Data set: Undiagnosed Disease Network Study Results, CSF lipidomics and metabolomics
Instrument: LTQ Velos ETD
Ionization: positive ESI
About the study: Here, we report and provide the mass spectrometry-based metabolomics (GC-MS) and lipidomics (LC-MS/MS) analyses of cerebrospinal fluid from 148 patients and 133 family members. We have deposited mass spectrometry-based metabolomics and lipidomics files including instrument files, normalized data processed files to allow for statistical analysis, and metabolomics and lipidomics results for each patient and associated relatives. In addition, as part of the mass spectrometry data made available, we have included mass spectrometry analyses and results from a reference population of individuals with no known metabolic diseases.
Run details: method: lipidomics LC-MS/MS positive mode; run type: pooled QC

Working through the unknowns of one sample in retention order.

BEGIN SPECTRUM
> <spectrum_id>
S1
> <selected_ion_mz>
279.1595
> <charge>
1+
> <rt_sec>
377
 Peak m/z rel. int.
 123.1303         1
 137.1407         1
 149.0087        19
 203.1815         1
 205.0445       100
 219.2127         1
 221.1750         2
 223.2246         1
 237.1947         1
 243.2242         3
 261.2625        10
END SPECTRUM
The ion is C16H23O4+. A better scan would help confirm this. Some main peaks are unassigned, so the spectrum may be mixed.

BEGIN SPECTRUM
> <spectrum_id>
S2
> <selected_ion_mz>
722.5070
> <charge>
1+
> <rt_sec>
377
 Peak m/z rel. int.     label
 117.0914         3
 119.0499         2
 121.0651        16  C8H9O+
 131.0707         8 C6H11O3+
 133.0865       100 C6H13O3+
 135.0808         3
 147.0810        15 C10H11O+
 149.0966         8 C10H13O+
 163.0751         1
 163.1123         5 C11H15O+
 165.0917        19 C10H13O2+
 167.1075         2
 173.0963         1
 175.0974         5 C8H15O4+
 177.1127        24 C8H17O4+
 191.1073         6 C12H15O2+
 193.1229         3
 207.1382         1
 209.1179         6 C12H17O3+
 211.1339         3
 221.1399         3
 235.1339         2
 245.1903         2
 247.2066        60 C17H27O+
 255.1587         1
 261.2219         2
 273.2225         8 C19H29O+
 289.2152         1
 289.2540         4 C20H33O+
 291.2331        81 C19H31O2+
 317.2494         2
 335.2607         3
END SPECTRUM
Tentatively CCCCCCCCCc1ccc(OCCOCCOCCOCCOCCOCCOCCOCCOCCOCCOCCO)cc1 or a related isomer (C37H68O12, [M+NH4]+). Likely class: Phenol ethers.
Structure candidates for C37H68O12 [M+NH4]+, most likely first: CCCCCCCCCc1ccc(OCCOCCOCCOCCOCCOCCOCCOCCOCCOCCOCCO)cc1 39%; CCCCCCC(C)(C)c1ccc(OCCOCCOCCOCCOCCOCCOCCOCCOCCOCCOCCO)cc1 5%; CCC(C)CCC(CC)c1ccc(OCCOCCOCCOCCOCCOCCOCCOCCOCCOCCOCCO)cc1 5%; CCCCCC(C)(CC)c1ccc(OCCOCCOCCOCCOCCOCCOCCOCCOCCOCCOCCO)cc1 4%; other 47%

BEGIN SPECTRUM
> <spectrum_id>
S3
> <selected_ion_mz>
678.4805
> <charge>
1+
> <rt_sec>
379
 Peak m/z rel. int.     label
  93.0699         1
 117.0914         2
 119.0497         1
 121.0652        23  C8H9O+
 123.0807         1
 131.0708         7 C6H11O3+
 133.0865       100 C6H13O3+
 135.0810         3
 147.0810        16 C10H11O+
 149.0967         9 C10H13O+
 163.0757         1
 163.1125         5 C11H15O+
 165.0917        22 C10H13O2+
 167.1073         3
 175.0972         4
 175.1117         1
 177.1127        22 C8H17O4+
 191.1073         5 C12H15O2+
 193.1230         3
 207.1383         2
 209.1181         8 C12H17O3+
 211.1339         3
 221.1396         3
 235.1343         2
 245.1905         2
 247.2066        64 C17H27O+
 255.1607         1
 261.2228         1
 273.2226         8 C19H29O+
 289.2539         3
 291.2331        84 C19H31O2+
 317.2483         2
 335.2594         4 C21H35O3+
END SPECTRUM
Tentatively CCCCCCCCCc1ccc(OCCOCCOCCOCCOCCOCCOCCOCCOCCOCCO)cc1 or a related isomer (C35H64O11, [M+NH4]+).
Structure candidates for C35H64O11 [M+NH4]+, most likely first: CCCCCCCCCc1ccc(OCCOCCOCCOCCOCCOCCOCCOCCOCCOCCO)cc1 34%; CC(C)CC(C)CC(C)c1ccc(OCCOCCOCCOCCOCCOCCOCCOCCOCCOCCO)cc1 6%; CCC(C)CCC(CC)c1ccc(OCCOCCOCCOCCOCCOCCOCCOCCOCCOCCO)cc1 6%; CCCCCCC(C)(C)c1ccc(OCCOCCOCCOCCOCCOCCOCCOCCOCCOCCO)cc1 4%; CC(C)CCCCCCc1ccc(OCCOCCOCCOCCOCCOCCOCCOCCOCCOCCO)cc1 3%; other 47%

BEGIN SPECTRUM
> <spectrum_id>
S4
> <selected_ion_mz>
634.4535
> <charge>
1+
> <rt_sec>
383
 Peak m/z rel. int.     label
 103.0392         2
 117.0914         1
 119.0497         2
 121.0651        27  C8H9O+
 131.0708         6 C6H11O3+
 133.0864       100 C6H13O3+
 135.0809         3
 147.0810        16 C10H11O+
 149.0967         8 C10H13O+
 163.0759         1
 163.1125         6 C11H15O+
 165.0917        30 C10H13O2+
 167.1074         3
 175.0971         4
 177.1127        23 C8H17O4+
 191.1074         5 C12H15O2+
 193.1231         4 C12H17O2+
 207.1385         2
 209.1181        11 C12H17O3+
 211.1340         3
 221.1400         3
 235.1340         2
 245.1913         2
 247.2066        69 C17H27O+
 255.1599         1
 261.2228         2
 273.2224         8 C19H29O+
 289.2538         3
 291.2331        89 C19H31O2+
 315.1818         1
 317.2484         2
 335.2591         4 C21H35O3+
 491.2847         2
 617.4263         1
 634.4629         1
END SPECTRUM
Tentatively Nonoxynol-9, CCCCCCCCCc1ccc(OCCOCCOCCOCCOCCOCCOCCOCCOCCO)cc1 (C33H60O10, [M+NH4]+).
Structure candidates for C33H60O10 [M+NH4]+, most likely first: Nonoxynol-9, CCCCCCCCCc1ccc(OCCOCCOCCOCCOCCOCCOCCOCCOCCO)cc1 52%; CCC(C)CCC(CC)c1ccc(OCCOCCOCCOCCOCCOCCOCCOCCOCCO)cc1 7%; CCC(C)CC(C)(CC)c1ccc(OCCOCCOCCOCCOCCOCCOCCOCCOCCO)cc1 6%; CCCCCCC(C)(C)c1ccc(OCCOCCOCCOCCOCCOCCOCCOCCOCCO)cc1 5%; other 30%

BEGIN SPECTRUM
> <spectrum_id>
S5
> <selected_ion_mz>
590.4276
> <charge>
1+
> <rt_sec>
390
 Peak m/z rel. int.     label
  93.0701         1
 103.0391         2
 117.0913         1
 119.0497         1
 121.0653        33  C8H9O+
 123.0812         1
 131.0709         4 C6H11O3+
 133.0865       100
 135.0811         3
 147.0811        17 C10H11O+
 149.0966         7 C10H13O+
 163.1124         5 C11H15O+
 165.0918        36 C10H13O2+
 167.1071         3
 175.0975         2
 177.1129        22
 191.1074         5 C12H15O2+
 193.1231         3
 207.1393         2
 209.1180        15 C12H17O3+
 211.1343         2
 221.1404         3
 235.1337         2
 245.1910         1
 247.2067        65 C17H27O+
 271.1552         1
 273.2228         7 C19H29O+
 289.2543         3
 291.2333        92 C19H31O2+
 315.1818         1
 317.2487         2
 335.2592         4
 359.2073         1
 403.2345         1
 447.2599         4
 573.4053         2
END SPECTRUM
Tentatively CCCCCCCCCc1ccc(OCCOCCOCCOCCOCCOCCOCCOCCO)cc1 or a related isomer (C31H56O9, [M+NH4]+).
Structure candidates for C31H56O9 [M+NH4]+, most likely first: CCCCCCCCCc1ccc(OCCOCCOCCOCCOCCOCCOCCOCCO)cc1 32%; CCCCCCC(C)(C)c1ccc(OCCOCCOCCOCCOCCOCCOCCOCCO)cc1 6%; CCC(C)CCC(CC)c1ccc(OCCOCCOCCOCCOCCOCCOCCOCCO)cc1 4%; CCCCC(CCCC)c1ccc(OCCOCCOCCOCCOCCOCCOCCOCCO)cc1 4%; CCCCCC(C)(CC)c1ccc(OCCOCCOCCOCCOCCOCCOCCOCCO)cc1 3%; other 51%

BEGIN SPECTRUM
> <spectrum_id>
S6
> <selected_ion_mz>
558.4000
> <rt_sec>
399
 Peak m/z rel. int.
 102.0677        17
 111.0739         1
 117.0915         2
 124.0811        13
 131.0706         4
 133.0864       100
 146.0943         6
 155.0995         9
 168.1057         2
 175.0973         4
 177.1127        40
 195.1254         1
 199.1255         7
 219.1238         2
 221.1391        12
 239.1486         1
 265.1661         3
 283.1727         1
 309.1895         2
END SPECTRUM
Tentative formulas, best first: C30H56NO8+ 0.21. Small ions: 133.0864 C6H13O3+.

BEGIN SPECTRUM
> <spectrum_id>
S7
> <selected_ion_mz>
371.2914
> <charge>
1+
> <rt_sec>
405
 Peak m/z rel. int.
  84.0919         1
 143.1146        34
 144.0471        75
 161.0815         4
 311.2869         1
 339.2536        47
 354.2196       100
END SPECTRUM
The ion is C20H39N2O4+. A better scan would help confirm this. Some main peaks are unassigned, so the spectrum may be mixed.

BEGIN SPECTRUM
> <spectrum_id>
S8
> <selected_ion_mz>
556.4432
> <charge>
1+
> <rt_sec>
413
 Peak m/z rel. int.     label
 131.0708         2
 133.0863       100 C6H13O3+
 175.0971         1
 177.1127        27 C8H17O4+
 195.1235         1
 221.1390         3
 239.1499         2
 283.1760         3
 327.2027         4 C14H31O8+
 371.2289        12 C16H35O9+
END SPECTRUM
Tentatively Octaethylene glycol monododecyl ether, CCCCCCCCCCCCOCCOCCOCCOCCOCCOCCOCCOCCO or a related isomer (C28H58O9, [M+NH4]+).
Structure candidates for C28H58O9 [M+NH4]+, most likely first: Octaethylene glycol monododecyl ether, CCCCCCCCCCCCOCCOCCOCCOCCOCCOCCOCCOCCO 68%; other 32%

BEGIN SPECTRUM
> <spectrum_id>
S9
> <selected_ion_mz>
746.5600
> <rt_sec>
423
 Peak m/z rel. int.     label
 117.0914         2
 131.0708         5 C6H11O3+
 133.0864       100 C6H13O3+
 175.0973         4 C8H15O4+
 177.1128        35 C8H17O4+
 221.1392         7 C10H21O5+
 265.1656         3
 309.1922         2
 327.2026         1
 353.2183         1
 371.2299         1
 459.2823         1
 503.3084         2
 547.3347         9 C24H51O13+
 746.5579         7 C37H80NO13+ (precursor)
END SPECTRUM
Tentatively CCCCCCCCCCCCCOCCOCCOCCOCCOCCOCCOCCOCCOCCOCCOCCOCCO or a related isomer (C37H76O13, [M+NH4]+).
Structure candidates for C37H76O13 [M+NH4]+, most likely first: CCCCCCCCCCCCCOCCOCCOCCOCCOCCOCCOCCOCCOCCOCCOCCOCCO 35%; CC(C)CCCCCCCCCCOCCOCCOCCOCCOCCOCCOCCOCCOCCOCCOCCOCCO 6%; other 59%

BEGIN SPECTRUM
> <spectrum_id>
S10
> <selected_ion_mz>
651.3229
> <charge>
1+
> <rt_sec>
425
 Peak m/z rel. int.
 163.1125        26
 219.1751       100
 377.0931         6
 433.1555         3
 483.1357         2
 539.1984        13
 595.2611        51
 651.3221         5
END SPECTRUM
Tentative formulas, best first: C30H51O15+ 0.85. Top candidate: [M+H]+ of C30H50O15. Assuming C30H51O15+: peaks explained: 595.2611 C26H43O15+, 539.1984 C22H35O15+, 377.0931 C11H21O14+, 219.1751 C15H23O+, 163.1125 C11H15O+. Mass differences fit C4H8 to 595.2611.

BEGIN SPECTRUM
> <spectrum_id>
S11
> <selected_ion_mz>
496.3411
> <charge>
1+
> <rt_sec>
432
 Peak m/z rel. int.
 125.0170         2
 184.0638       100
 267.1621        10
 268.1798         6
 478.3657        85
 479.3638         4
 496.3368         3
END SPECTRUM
Ion formula probably C24H51NO7P+. A better scan would help confirm this.

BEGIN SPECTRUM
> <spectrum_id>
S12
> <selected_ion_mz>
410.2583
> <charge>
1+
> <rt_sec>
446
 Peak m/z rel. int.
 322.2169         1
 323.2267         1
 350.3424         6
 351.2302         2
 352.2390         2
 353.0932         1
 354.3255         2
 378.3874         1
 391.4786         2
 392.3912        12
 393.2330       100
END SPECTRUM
Tentative formulas, best first: C19H40NO6S+ 0.35. Mass differences fit NH3 to 393.2330.

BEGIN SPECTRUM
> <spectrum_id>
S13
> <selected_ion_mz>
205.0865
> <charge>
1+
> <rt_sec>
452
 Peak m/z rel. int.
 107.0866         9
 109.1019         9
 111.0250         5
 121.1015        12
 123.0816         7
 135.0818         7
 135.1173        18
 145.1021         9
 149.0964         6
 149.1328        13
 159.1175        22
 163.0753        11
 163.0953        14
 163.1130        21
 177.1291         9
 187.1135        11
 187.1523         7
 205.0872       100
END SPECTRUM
Ion formula probably C12H13O3+. A better scan would help confirm this.

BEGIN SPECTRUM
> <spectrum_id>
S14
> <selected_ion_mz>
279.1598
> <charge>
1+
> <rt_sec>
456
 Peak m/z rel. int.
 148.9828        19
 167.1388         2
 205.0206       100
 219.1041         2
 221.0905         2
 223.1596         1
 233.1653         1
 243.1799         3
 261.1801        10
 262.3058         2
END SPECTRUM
The ion is C16H23O4+. A better scan would help confirm this. Some main peaks are unassigned, so the spectrum may be mixed.

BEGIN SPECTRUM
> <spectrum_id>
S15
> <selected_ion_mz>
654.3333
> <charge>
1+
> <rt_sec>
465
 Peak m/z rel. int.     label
  98.9797         2
 149.1800         2
 153.1627         2
 208.8481         2
 225.9958         2
 265.2389         2
 271.0509         3
 313.1197         3
 314.2122         2
 329.0460         2
 337.0287         2
 344.3287         2
 368.2237         2
 369.1846        15 C19H30O5P+
 370.8065         2
 393.0884        10 C15H23O8P2+
 469.0969         4
 525.1795        30
 542.2117         5
 581.2451       100 C29H43O8P2+ loss of C4H11N
 598.2693        14 C29H46NO8P2+ loss of C4H8
 637.3078        41 C33H51O8P2+ loss of NH3
 654.3348        19 C33H54NO8P2+ (precursor)
END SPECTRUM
Ion formula probably C33H54NO8P2+.
Structure candidates for C33H50O8P2 [M+NH4]+, most likely first: CC(C)(C)c1ccc(OP2(=O)OCC3(CO2)COP(=O)(Oc2ccc(C(C)(C)C)cc2C(C)(C)C)OC3)c(C(C)(C)C)c1 33%; other 67%
